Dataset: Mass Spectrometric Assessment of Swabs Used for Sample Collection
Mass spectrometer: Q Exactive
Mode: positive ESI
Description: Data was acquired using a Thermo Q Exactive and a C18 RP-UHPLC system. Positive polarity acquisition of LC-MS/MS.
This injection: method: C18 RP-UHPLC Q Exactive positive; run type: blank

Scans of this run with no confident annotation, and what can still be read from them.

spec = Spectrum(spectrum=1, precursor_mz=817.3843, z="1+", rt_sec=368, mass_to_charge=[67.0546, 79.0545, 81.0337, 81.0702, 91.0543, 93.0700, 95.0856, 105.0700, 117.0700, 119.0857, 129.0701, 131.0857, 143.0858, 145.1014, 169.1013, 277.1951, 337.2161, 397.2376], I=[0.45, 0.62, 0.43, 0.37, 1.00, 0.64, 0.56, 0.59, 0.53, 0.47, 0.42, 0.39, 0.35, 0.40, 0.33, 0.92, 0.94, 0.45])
Low-mass fragments fit 105.0700 C8H9+, 95.0856 C7H11+, 93.0700 C7H9+, 91.0543 C7H7+, 79.0545 C6H7+. Possible markers: 91.0543 (benzyl or tropylium).

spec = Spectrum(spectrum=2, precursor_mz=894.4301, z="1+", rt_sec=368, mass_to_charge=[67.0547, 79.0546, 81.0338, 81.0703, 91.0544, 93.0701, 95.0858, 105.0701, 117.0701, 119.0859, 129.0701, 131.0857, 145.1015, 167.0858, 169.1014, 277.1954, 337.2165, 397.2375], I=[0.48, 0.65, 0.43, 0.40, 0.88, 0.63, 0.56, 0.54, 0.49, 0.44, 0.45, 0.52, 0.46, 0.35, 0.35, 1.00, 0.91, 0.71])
Low-mass fragments fit 105.0701 C8H9+, 95.0858 C7H11+, 93.0701 C7H9+, 91.0544 C7H7+, 79.0546 C6H7+. Possible markers: 91.0544 (benzyl or tropylium).

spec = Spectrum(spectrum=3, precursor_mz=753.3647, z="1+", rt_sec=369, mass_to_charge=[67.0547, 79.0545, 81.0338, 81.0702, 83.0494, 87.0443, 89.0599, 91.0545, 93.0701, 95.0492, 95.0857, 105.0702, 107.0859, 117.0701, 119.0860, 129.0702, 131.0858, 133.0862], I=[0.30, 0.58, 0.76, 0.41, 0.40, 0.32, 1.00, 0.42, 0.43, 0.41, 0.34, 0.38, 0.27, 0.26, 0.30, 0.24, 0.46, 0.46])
Tentative composition C36H58NaO15+. This ion alone may not settle the call.

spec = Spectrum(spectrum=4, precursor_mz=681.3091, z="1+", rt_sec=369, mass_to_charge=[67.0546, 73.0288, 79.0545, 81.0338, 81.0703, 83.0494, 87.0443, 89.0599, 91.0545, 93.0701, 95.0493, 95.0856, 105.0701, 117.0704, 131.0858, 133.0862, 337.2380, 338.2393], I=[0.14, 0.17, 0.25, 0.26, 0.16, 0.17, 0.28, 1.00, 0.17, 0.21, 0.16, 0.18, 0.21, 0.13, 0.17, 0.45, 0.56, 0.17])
Low-mass fragments fit 93.0701 C7H9+, 89.0599 C4H9O2+, 87.0443 C4H7O2+, 81.0338 C5H5O+, 79.0545 C6H7+. Possible markers: 89.0599 (polyethylene glycol unit). Candidate ion formulas, none certain: C32H50NaO14+, score 0.17; C34H49O14+, score 0.14.

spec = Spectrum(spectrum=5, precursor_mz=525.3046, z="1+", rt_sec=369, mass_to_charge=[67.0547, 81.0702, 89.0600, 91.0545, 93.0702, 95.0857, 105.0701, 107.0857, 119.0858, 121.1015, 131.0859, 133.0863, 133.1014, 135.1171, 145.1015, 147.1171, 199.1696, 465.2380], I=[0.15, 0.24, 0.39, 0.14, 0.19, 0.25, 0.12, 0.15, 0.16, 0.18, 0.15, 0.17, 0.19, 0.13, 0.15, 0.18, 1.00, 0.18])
Low-mass fragments fit 121.1015 C9H13+, 95.0857 C7H11+, 93.0702 C7H9+, 89.0600 C4H9O2+, 81.0702 C6H9+. Possible markers: 89.0600 (polyethylene glycol unit). Candidate ion formulas, none certain: C28H45O9+, score 0.47.

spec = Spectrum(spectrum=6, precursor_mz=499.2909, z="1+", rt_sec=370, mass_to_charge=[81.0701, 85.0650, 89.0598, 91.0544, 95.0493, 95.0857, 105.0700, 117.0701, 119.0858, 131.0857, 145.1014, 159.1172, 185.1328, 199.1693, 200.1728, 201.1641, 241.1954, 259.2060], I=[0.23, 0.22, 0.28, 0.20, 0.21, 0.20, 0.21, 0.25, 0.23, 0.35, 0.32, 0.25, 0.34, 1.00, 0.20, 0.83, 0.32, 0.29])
Low-mass fragments fit 159.1172 C12H15+, 145.1014 C11H13+, 131.0857 C10H11+, 117.0701 C9H9+, 89.0598 C4H9O2+. Possible markers: 89.0598 (polyethylene glycol unit). Candidate ion formulas, none certain: C26H43O9+, score 0.47.

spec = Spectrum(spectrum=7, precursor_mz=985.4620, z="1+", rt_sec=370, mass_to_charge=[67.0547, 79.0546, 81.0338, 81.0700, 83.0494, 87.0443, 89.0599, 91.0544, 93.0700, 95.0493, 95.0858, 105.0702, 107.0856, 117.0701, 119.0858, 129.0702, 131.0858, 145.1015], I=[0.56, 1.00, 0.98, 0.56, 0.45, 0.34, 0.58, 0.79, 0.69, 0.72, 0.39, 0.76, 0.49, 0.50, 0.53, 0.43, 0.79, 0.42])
Low-mass fragments fit 131.0858 C10H11+, 105.0702 C8H9+, 91.0544 C7H7+, 81.0338 C5H5O+, 79.0546 C6H7+. Possible markers: 91.0544 (benzyl or tropylium).

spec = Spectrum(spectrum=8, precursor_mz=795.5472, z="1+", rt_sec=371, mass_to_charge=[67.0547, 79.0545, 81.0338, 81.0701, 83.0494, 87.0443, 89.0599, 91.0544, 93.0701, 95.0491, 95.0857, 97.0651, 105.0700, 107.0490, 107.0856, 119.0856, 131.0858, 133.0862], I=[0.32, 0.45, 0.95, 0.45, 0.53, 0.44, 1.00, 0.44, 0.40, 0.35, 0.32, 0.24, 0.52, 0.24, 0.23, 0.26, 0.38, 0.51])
Tentatively CC(O)COC(C)COC(C)COC(C)COC(C)COC(C)COC(C)COC(C)COC(C)COC(C)COC(C)COC(C)COC(C)CO (C39H80O14, [M+Na]+). This ion alone may not settle the call.

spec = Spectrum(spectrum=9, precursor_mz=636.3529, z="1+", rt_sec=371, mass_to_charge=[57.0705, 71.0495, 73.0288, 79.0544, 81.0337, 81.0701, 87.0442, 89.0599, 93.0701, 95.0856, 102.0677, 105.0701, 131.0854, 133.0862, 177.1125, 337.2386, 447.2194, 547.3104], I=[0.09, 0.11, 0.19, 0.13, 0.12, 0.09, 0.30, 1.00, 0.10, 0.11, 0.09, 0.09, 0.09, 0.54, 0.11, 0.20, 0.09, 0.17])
Candidate ion formulas, none certain: C37H50NO8+, score 0.53. Under C37H50NO8+: peaks explained: 337.2386 C20H33O4+, 87.0442 C4H7O2+.

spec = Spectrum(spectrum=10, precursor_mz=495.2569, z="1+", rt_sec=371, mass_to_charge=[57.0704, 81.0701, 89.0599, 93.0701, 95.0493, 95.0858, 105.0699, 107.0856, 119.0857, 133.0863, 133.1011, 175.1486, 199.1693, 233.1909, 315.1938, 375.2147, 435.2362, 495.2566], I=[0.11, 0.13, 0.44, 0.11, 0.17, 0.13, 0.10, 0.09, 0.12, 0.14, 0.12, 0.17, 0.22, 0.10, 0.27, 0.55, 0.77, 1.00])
Mass differences fit C2H4O2 to 435.2362, C6H12O6 to 315.1938. Fragment formulas: 435.2362 C22H36NaO7+, 375.2147 C20H32NaO5+, 315.1938 C18H28NaO3+, 199.1693 C12H23O2+, 175.1486 C13H19+, 89.0599 C4H9O2+. C24H40NaO9+; most likely C24H40O9 as [M+Na]+. No structure assigned.

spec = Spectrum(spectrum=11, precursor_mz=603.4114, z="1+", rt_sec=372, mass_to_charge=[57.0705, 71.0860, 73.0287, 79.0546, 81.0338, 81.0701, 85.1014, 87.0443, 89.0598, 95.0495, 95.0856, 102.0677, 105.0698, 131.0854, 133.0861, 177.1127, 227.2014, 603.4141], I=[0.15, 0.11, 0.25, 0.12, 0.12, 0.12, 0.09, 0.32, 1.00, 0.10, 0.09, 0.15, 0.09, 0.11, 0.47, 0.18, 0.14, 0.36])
Main product ions: 227.2014 C14H27O2+, 89.0598 C4H9O2+, 87.0443 C4H7O2+, 81.0338 C5H5O+, 73.0287 C3H5O2+, 57.0705 C4H9+. C30H60NaO10+; most likely C30H60O10 as [M+Na]+. No structure assigned.

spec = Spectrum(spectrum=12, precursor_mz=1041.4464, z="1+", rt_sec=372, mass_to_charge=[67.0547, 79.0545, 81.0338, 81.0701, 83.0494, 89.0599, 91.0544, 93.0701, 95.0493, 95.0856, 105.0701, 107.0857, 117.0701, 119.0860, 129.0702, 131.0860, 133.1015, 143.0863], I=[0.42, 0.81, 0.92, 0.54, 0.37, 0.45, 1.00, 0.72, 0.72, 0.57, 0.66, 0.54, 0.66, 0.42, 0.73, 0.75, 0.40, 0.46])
Low-mass fragments fit 131.0860 C10H11+, 129.0702 C10H9+, 91.0544 C7H7+, 81.0338 C5H5O+, 79.0545 C6H7+. Possible markers: 91.0544 (benzyl or tropylium).

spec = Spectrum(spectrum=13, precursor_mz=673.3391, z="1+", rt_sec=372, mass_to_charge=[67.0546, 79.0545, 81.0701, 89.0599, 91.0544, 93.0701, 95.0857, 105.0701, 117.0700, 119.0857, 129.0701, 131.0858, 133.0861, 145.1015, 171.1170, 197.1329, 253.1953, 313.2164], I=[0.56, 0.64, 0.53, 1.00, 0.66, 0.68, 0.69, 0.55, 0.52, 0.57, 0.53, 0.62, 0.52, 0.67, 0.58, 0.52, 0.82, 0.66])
Low-mass fragments fit 145.1015 C11H13+, 95.0857 C7H11+, 93.0701 C7H9+, 91.0544 C7H7+, 89.0599 C4H9O2+. Possible markers: 91.0544 (benzyl or tropylium), 89.0599 (polyethylene glycol unit). Candidate ion formulas, none certain: C28H53N2O16+, score 0.22.

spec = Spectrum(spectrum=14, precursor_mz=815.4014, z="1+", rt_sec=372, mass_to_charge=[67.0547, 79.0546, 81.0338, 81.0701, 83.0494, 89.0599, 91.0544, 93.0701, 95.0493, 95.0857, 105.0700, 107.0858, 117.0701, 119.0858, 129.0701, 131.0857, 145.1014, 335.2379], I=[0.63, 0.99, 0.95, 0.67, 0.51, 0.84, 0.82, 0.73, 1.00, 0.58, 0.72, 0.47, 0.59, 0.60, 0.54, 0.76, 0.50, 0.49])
Low-mass fragments fit 95.0493 C6H7O+, 91.0544 C7H7+, 89.0599 C4H9O2+, 81.0338 C5H5O+, 79.0546 C6H7+. Possible markers: 91.0544 (benzyl or tropylium), 89.0599 (polyethylene glycol unit).

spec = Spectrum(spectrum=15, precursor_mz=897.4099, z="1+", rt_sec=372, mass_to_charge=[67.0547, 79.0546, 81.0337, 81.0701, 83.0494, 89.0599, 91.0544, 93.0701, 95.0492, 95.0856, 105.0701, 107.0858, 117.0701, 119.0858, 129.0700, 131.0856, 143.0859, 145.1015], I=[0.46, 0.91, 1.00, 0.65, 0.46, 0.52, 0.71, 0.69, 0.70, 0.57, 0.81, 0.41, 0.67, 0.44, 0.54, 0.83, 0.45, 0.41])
Low-mass fragments fit 131.0856 C10H11+, 105.0701 C8H9+, 91.0544 C7H7+, 81.0337 C5H5O+, 79.0546 C6H7+. Possible markers: 91.0544 (benzyl or tropylium).

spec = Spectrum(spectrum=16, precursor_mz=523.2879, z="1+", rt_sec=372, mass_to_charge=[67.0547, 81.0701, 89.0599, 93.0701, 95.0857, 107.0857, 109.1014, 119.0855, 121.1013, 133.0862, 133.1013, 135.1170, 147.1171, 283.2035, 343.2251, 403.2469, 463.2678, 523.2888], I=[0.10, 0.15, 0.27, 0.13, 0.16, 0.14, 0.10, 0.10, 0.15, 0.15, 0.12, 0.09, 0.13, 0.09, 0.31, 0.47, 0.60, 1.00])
Mass differences fit C2H4O2 to 463.2678, C6H12O6 to 343.2251. Main product ions: 343.2251 C20H32NaO3+, 121.1013 C9H13+, 107.0857 C8H11+, 95.0857 C7H11+, 89.0599 C4H9O2+, 81.0701 C6H9+. C26H44NaO9+; most likely C26H44O9 as [M+Na]+. No structure assigned.

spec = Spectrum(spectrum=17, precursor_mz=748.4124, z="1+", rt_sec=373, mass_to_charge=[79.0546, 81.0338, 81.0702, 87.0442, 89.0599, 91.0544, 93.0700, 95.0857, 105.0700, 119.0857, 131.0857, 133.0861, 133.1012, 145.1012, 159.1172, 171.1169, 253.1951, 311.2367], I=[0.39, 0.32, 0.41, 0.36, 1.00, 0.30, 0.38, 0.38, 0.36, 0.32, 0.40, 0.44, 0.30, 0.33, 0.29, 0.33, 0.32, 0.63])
C36H62NO15+; most likely C36H58O15 as [M+NH4]+. No structure assigned. This scan alone may not settle the call.

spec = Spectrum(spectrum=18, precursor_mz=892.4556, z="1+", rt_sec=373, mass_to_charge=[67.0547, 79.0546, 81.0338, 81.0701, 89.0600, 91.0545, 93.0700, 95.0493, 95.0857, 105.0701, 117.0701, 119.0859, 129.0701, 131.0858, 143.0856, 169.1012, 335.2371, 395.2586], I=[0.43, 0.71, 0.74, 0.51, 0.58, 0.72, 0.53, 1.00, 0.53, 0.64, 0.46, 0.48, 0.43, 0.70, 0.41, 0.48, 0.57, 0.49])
Low-mass fragments fit 131.0858 C10H11+, 95.0493 C6H7O+, 91.0545 C7H7+, 81.0338 C5H5O+, 79.0546 C6H7+. Possible markers: 91.0545 (benzyl or tropylium).

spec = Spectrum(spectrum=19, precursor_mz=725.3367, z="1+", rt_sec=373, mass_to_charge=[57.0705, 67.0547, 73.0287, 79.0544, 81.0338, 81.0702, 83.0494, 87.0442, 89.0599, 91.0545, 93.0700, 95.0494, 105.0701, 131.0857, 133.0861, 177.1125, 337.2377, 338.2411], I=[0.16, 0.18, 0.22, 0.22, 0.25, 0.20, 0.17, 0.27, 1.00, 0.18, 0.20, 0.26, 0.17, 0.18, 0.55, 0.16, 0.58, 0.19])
Candidate ion formulas, none certain: C36H53O15+, score 0.63. Top candidate: [M+H]+ of C36H52O15. Under C36H53O15+: assigned ions: 337.2377 C20H33O4+, 95.0494 C6H7O+, 89.0599 C4H9O2+, 87.0442 C4H7O2+, 81.0338 C5H5O+, 79.0544 C6H7+.

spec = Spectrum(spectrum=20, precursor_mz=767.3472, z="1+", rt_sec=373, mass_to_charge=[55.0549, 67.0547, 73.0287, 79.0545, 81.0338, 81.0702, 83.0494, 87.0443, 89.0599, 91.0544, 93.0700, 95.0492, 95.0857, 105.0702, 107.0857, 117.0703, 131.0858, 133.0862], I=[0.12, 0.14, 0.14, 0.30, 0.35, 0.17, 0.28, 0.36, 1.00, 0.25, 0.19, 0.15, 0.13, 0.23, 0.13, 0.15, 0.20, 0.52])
Low-mass fragments fit 89.0599 C4H9O2+, 87.0443 C4H7O2+, 83.0494 C5H7O+, 81.0338 C5H5O+, 79.0545 C6H7+. Possible markers: 89.0599 (polyethylene glycol unit).

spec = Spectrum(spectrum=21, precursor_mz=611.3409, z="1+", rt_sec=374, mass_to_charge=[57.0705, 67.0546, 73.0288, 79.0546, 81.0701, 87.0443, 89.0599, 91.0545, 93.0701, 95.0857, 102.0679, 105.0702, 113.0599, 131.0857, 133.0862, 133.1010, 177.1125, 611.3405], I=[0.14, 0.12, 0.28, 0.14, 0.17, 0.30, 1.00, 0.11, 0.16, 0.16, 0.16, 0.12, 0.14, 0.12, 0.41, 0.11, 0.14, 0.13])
Low-mass fragments fit 95.0857 C7H11+, 89.0599 C4H9O2+, 87.0443 C4H7O2+, 81.0701 C6H9+, 73.0288 C3H5O2+. Possible markers: 89.0599 (polyethylene glycol unit). Candidate ion formulas, none certain: C32H51O11+, score 0.24.

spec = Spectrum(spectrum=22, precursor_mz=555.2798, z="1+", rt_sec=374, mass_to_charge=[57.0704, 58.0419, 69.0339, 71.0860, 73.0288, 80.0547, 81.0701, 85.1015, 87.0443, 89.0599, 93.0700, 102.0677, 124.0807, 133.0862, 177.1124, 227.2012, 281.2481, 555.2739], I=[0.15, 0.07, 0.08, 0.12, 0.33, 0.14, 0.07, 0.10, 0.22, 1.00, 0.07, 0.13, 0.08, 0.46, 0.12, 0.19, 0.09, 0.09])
Tentative composition C26H44NaO11+. This ion alone may not settle the call.

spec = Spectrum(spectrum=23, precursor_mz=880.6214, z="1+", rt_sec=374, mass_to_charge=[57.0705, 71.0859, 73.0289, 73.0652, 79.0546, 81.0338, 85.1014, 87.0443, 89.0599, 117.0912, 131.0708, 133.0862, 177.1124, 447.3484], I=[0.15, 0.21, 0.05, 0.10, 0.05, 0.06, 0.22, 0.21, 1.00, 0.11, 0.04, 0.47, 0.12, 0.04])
Fragments: 117.0912 C6H13O2+, 89.0599 C4H9O2+, 87.0443 C4H7O2+, 85.1014 C6H13+, 71.0859 C5H11+, 57.0705 C4H9+. C42H90NO17+; most likely C42H86O17 as [M+NH4]+. No structure assigned.
Ranked candidates for C42H86O17 [M+NH4]+: CCCCCCCCCCOCCOCCOCCOCCOCCOCCOCCOCCOCCOCCOCCOCCOCCOCCOCCOCCO: 0.28; none of these: 0.72

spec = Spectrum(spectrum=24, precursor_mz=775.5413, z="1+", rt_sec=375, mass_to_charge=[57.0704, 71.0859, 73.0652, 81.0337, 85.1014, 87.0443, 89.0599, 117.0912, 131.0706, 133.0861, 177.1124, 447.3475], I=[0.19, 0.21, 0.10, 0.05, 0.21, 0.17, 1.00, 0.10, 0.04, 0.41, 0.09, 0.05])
Fragment formulas: 89.0599 C4H9O2+, 85.1014 C6H13+. C38H79O15+; most likely C38H78O15 as [M+H]+. No structure assigned.
Ranked candidates for C38H78O15 [M+H]+: CCCCCCCCCCOCCOCCOCCOCCOCCOCCOCCOCCOCCOCCOCCOCCOCCOCCO: 0.37; none of these: 0.63

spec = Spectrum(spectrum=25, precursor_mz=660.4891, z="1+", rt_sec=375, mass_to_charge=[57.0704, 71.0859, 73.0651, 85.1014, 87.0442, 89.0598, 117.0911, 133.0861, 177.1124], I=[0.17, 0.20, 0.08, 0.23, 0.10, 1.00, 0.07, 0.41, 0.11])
Fragments: 89.0598 C4H9O2+, 87.0442 C4H7O2+, 85.1014 C6H13+, 73.0651 C4H9O+, 71.0859 C5H11+, 57.0704 C4H9+. Tentatively CCCCCCCCCCOCCOCCOCCOCCOCCOCCOCCOCCOCCOCCOCCO or a related isomer (C32H66O12, [M+NH4]+). Likely class: Organooxygen compounds.
Ranked candidates for C32H66O12 [M+NH4]+: CCCCCCCCCCOCCOCCOCCOCCOCCOCCOCCOCCOCCOCCOCCO: 0.61; none of these: 0.39
